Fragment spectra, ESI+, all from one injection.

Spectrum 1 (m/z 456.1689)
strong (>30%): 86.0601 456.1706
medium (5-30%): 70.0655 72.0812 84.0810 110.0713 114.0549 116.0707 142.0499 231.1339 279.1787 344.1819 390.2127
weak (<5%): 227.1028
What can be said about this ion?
C17H31N5NaO4S2+; most likely C17H31N5O4S2 as [M+Na]+. No structure assigned. Another ion of the same compound would help confirm this. (p = 0.77). Retention time: 0.5 min.
Assigned peaks: 70.0655 = C4H8N+ | 72.0812 = C4H10N+ | 84.0810 = C5H10N+ | 86.0601 = C4H8NO+ | 110.0713 = C5H8N3+ | 114.0549 = C5H8NO2+ | 116.0707 = C5H10NO2+ | 142.0499 = C6H8NO3+ | 279.1787 = C12H24N4NaO2+ | 390.2127 = C17H29N5NaO4+ (loss of H2S2) | 456.1706 = C17H31N5NaO4S2+ (precursor)

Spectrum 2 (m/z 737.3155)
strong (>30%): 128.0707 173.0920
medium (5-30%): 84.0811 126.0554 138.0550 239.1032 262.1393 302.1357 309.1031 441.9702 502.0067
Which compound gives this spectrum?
Tentatively CC(=O)NC1C(O)OC(CO)C(O)C1OC(C)C(=O)NC(C)C(=O)NC(CCC(=O)NC(CCCC(N)C(=O)O)C(=O)NC(C)C(=O)O)C(=O)O or a related isomer (C29H48N6O16, [M+H]+). (p = 0.51). Retention time: 0.5 min.
Structure candidates for C29H48N6O16 [M+H]+, most likely first: CC(=O)NC1C(O)OC(CO)C(O)C1OC(C)C(=O)NC(C)C(=O)NC(CCC(=O)NC(CCCC(N)C(=O)O)C(=O)NC(C)C(=O)O)C(=O)O 0.51 | CC(=O)NC1C(O)OC(CO)C(O)C1OC(C)C(=O)NC(C)C(=O)NC(CCC(=O)O)C(=O)NC(CCCC(N)C(=O)O)C(=O)NC(C)C(=O)O 0.07 | none of these 0.42
Assigned peaks: 84.0811 = C5H10N+ | 126.0554 = C6H8NO2+ | 128.0707 = C6H10NO2+ | 138.0550 = C7H8NO2+ | 173.0920 = C7H13N2O3+ | 262.1393 = C10H20N3O5+ | 302.1357 = C12H20N3O6+

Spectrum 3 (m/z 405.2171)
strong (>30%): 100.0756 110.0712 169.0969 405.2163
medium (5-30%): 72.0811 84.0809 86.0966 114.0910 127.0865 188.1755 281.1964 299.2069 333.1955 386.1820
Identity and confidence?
Low-mass fragments fit 86.0966 C5H12N+, 84.0809 C5H10N+, 72.0811 C4H10N+. Possible markers: 86.0966 (leucine or isoleucine immonium), 84.0809 (lysine or pipecolate immonium). Retention time: 0.6 min.

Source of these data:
Sample origin: Mus musculus
MS platform: Q Exactive
Study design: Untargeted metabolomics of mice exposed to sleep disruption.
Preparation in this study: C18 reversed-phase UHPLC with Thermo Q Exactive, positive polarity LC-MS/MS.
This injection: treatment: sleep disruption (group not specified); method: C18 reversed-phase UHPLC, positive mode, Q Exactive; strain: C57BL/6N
Title: ONR MouseStudy
